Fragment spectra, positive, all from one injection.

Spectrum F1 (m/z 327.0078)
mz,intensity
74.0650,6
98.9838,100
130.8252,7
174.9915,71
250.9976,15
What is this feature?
Best ion formula, uncertain: C9H19Cl3O4P+. (p = 0.80).
Chance of each structure for C9H18Cl3O4P [M+H]+: Tris(2-chloropropyl) phosphate, CC(Cl)COP(=O)(OCC(C)Cl)OCC(C)Cl 39% | Tris(1-chloro-2-propyl)phosphate, CC(CCl)OP(=O)(OC(C)CCl)OC(C)CCl 17% | bis(1-chloropropan-2-yl) 2-chloropropyl phosphate, CC(Cl)COP(=O)(OC(C)CCl)OC(C)CCl 6% | 1-chloropropan-2-yl bis(2-chloropropyl) phosphate, CC(Cl)COP(=O)(OCC(C)Cl)OC(C)CCl 4% | Tris(3-chloropropyl) phosphate, O=P(OCCCCl)(OCCCCl)OCCCCl 4% | other 30%

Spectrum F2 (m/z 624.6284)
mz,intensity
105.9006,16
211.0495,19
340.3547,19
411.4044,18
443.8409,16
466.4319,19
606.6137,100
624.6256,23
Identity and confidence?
C40H82NO3+; most likely C40H81NO3 as [M+H]+. No structure assigned. (p = 0.80).
Assigned peaks: 624.6256 C40H82NO3+ (precursor) | 606.6137 C40H80NO2+ (loss of H2O) | 340.3547 C22H46NO+

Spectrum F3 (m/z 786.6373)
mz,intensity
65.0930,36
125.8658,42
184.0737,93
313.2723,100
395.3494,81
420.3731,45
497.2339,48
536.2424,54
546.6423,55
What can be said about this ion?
Best ion formula, uncertain: C45H89NO7P+. (p = 0.80).
Assigned peaks: 395.3494 C25H47O3+ | 313.2723 C19H37O3+ | 184.0737 C5H15NO4P+

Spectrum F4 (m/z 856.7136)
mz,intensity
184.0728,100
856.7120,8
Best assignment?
C50H99NO7P+; most likely C50H98NO7P as [M+H]+. No structure assigned. This scan alone may not settle the call. (p = 0.75).
Assigned peaks: 856.7120 C50H99NO7P+ (precursor) | 184.0728 C5H15NO4P+

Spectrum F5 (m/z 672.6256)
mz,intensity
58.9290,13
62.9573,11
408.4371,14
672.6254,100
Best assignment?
Composition C42H83NNaO3+; not identified further. Another ion of the same compound would help confirm this.

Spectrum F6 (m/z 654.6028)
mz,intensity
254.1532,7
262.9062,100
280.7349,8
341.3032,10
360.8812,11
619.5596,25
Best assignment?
Composition C40H80NO5+; not identified further. Much of the strong signal is not assigned to this ion.

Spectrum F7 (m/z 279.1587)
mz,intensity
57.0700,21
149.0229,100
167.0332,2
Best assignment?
[M+H]+ of C16H22O4; a weak lead is Dibutyl phthalate, CCCCOC(=O)c1ccccc1C(=O)OCCCC or something close to it. (p = 0.55).
Assigned peaks: 149.0229 C8H5O3+ (loss of C8H18O) | 57.0700 C4H9+
Chance of each structure for C16H22O4 [M+H]+: Dibutyl phthalate, CCCCOC(=O)c1ccccc1C(=O)OCCCC 55% | Diisobutyl phthalate, CC(C)COC(=O)c1ccccc1C(=O)OCC(C)C 11% | other 34%

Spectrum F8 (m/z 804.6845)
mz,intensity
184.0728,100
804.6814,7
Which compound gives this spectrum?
C46H95NO7P+; most likely C46H94NO7P as [M+H]+. No structure assigned. (p = 0.89).
Assigned peaks: 804.6814 C46H95NO7P+ (precursor) | 184.0728 C5H15NO4P+

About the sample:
Species: Homo sapiens
Instrument: Thermo Q Exactive Orbitrap
Run details: material: prostate cancer cells; extract: butanol-methanol 1:1; strain: CWR22res; genotype: THEM6 overexpression; chromatography: Reversed phase; Acquity CSH C18 (100 x 2.1mm, 1.7um); condition: CWR22res_T6_OE
Dataset: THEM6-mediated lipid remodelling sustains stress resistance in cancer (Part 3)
